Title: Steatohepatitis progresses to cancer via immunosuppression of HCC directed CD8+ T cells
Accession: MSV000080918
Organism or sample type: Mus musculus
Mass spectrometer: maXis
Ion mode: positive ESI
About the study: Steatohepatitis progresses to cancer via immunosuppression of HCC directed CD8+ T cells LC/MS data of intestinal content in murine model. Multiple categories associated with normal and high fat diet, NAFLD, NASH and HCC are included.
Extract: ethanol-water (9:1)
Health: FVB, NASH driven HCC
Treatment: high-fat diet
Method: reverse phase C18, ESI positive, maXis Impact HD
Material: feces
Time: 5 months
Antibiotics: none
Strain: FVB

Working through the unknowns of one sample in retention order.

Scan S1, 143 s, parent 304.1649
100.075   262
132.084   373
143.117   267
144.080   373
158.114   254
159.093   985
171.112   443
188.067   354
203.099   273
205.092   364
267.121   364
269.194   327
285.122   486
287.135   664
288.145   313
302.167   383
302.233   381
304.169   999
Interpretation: No annotation.

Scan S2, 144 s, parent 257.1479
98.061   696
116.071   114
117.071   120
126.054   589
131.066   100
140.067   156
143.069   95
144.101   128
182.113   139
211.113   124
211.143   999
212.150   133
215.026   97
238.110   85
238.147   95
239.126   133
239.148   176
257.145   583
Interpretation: Formula candidates: C12H21N2O4+ (score 0.91, explains 55%). Top candidate: [M+H]+ of C12H20N2O4. If C12H21N2O4+: fragment formulas: 211.143 C11H19N2O2+, 144.101 C7H14NO2+, 143.069 C7H11O3+, 126.054 C6H8NO2+, 116.071 C5H10NO2+, 98.061 C5H8NO+. Mass differences fit CH2O2 to 211.143.

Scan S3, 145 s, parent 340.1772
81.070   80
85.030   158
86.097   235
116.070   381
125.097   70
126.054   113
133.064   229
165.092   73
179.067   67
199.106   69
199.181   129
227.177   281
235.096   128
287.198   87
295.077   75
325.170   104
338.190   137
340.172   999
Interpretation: Low-mass fragments fit 125.097 C8H13O+, 116.070 C5H10NO2+, 86.097 C5H12N+, 81.070 C6H9+.

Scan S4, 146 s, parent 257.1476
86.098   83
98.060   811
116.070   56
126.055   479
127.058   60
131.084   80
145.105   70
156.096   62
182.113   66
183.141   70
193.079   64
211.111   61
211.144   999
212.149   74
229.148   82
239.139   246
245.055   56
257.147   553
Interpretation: Likely formula C12H20N2O4 ([M+H]+, ion C12H21N2O4+). (p = 0.82).
Peaks: 98.060 C5H8NO+ loss of C7H13NO3; 116.070 C5H10NO2+ loss of C7H11NO2; 126.055 C6H8NO2+ loss of C6H13NO2; 131.084 C10H11+ loss of C2H10N2O4; 211.144 C11H19N2O2+ loss of CH2O2; 239.139 C12H19N2O3+ loss of H2O; 257.147 C12H21N2O4+ (precursor)
Chance of each structure for C12H20N2O4 [M+H]+: CCC(C)C(NC(=O)C1CCCN1C=O)C(=O)O (in silico), p=0.09; CCC(C)C(NC(=O)CN1CCCC1=O)C(=O)O, p=0.07; CCC(C)C(NC(=O)C1CCC(=O)N1C)C(=O)O, p=0.05; CC(C)CC(NC(=O)C1CCCN1C=O)C(=O)O (in silico), p=0.03; other, p=0.76

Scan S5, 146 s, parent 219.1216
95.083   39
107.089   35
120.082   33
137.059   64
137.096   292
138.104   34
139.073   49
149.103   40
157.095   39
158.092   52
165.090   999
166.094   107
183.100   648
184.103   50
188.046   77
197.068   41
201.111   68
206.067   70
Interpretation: Likely formula C10H18O5 ([M+H]+, ion C10H19O5+). (p = 0.83).
Peaks: 137.059 C8H9O2+ loss of C2H10O3; 137.096 C9H13O+ loss of CH6O4; 165.090 C10H13O2+ loss of 3 H2O; 183.100 C10H15O3+ loss of 2 H2O; 201.111 C10H17O4+ loss of H2O
Chance of each structure for C10H18O5 [M+H]+: 4-hydroxydecanedioic acid, O=C(O)CCCCCC(O)CCC(=O)O, p=0.14; other, p=0.86

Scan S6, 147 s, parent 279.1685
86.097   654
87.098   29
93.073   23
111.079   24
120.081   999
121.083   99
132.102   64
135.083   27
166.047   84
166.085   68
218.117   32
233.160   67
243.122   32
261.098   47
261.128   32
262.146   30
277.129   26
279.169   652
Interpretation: [M+H]+ of C15H22N2O3; a weak lead is H-Phe-Leu-OH, CC(C)CC(NC(=O)C(N)Cc1ccccc1)C(=O)O or something close to it. (p = 0.53).
Peaks: 86.097 C5H12N+ loss of C10H11NO3; 120.081 C8H10N+ loss of C7H13NO3; 132.102 C6H14NO2+ loss of C9H9NO; 166.085 C9H12NO2+ loss of C6H11NO; 279.169 C15H23N2O3+ (precursor)

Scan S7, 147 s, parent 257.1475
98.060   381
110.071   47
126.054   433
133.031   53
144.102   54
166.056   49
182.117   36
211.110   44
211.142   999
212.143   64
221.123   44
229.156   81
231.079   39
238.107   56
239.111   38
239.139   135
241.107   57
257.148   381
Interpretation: Likely formula C12H20N2O4 ([M+H]+, ion C12H21N2O4+). (p = 0.82).
Peaks: 98.060 C5H8NO+ loss of C7H13NO3; 126.054 C6H8NO2+ loss of C6H13NO2; 144.102 C7H14NO2+ loss of C5H7NO2; 211.142 C11H19N2O2+ loss of CH2O2; 239.139 C12H19N2O3+ loss of H2O; 257.148 C12H21N2O4+ (precursor)
Chance of each structure for C12H20N2O4 [M+H]+: CCC(C)C(NC(=O)C1CCCN1C=O)C(=O)O (in silico), p=0.09; CCC(C)C(NC(=O)CN1CCCC1=O)C(=O)O, p=0.07; CCC(C)C(NC(=O)C1CCC(=O)N1C)C(=O)O, p=0.05; CC(C)CC(NC(=O)C1CCCN1C=O)C(=O)O (in silico), p=0.03; other, p=0.76

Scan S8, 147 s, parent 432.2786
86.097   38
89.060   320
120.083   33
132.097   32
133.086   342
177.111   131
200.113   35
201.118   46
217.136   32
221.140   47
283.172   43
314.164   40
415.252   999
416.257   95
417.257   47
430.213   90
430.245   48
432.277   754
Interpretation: Likely Nonaethylene glycol, OCCOCCOCCOCCOCCOCCOCCOCCOCCO (C18H38O10, [M+NH4]+). Likely class: Organooxygen compounds. (p = 0.83).
Peaks: 89.060 C4H9O2+; 133.086 C6H13O3+; 177.111 C8H17O4+; 283.172 C12H27O7+ loss of C6H15NO3; 415.252 C18H39O10+ loss of NH3; 432.277 C18H42NO10+ (precursor)
Chance of each structure for C18H38O10 [M+NH4]+: Nonaethylene glycol, OCCOCCOCCOCCOCCOCCOCCOCCOCCO, p=0.83; other, p=0.17
